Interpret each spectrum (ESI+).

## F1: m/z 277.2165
79.055 450 C6H7+
81.071 159 C6H9+
91.055 494
93.071 999 C7H9+
95.049 125 C6H7O+
95.087 206
105.046 351
105.070 346 C8H9+
107.086 436 C8H11+
109.101 97 C8H13+
119.087 308
121.101 633 C9H13+
129.073 92
133.101 263 C10H13+
135.117 516 C10H15+
147.115 96
149.133 251 C11H17+
277.215 106 precursor
The ion is C18H29O2+. Likely class: Fatty Acyls. A better scan would help confirm this. Eluted at 403 s.

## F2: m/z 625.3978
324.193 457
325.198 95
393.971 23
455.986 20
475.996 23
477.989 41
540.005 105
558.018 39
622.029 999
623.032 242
Best ion formula, uncertain: C34H57O10+. The call may need more than this one scan. Much of the strong signal is not assigned to this ion. Eluted at 376 s.

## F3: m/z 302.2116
91.055 366 C7H7+
103.055 277 C8H7+
105.045 166
105.070 254 C8H9+
115.054 422 C9H7+
116.061 141
117.070 385 C9H9+
128.062 999 C10H8+•
129.070 798 C10H9+
130.076 146
131.086 213 C10H11+
141.069 301 C11H9+
142.077 315 C11H10+•
143.085 337 C11H11+
144.091 110
155.061 250
155.085 227 C12H11+
284.201 238 C19H26NO+ (loss of H2O)
Likely formula C19H27NO2 ([M+H]+, ion C19H28NO2+). Eluted at 375 s.
Candidates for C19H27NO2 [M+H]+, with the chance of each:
C#CC#CCC=CCCCCCC=CC(=O)NCC(C)(C)O, p=11%
none of these, p=89%

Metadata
Source given for the study: food fermentation metagenome
Acquired on: maXis
Method: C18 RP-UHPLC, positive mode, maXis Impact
Food item: relief tonics
Extract: ethanol
Material: plant
Data set: GFOP - Food - Plate6 chocolate tea egg
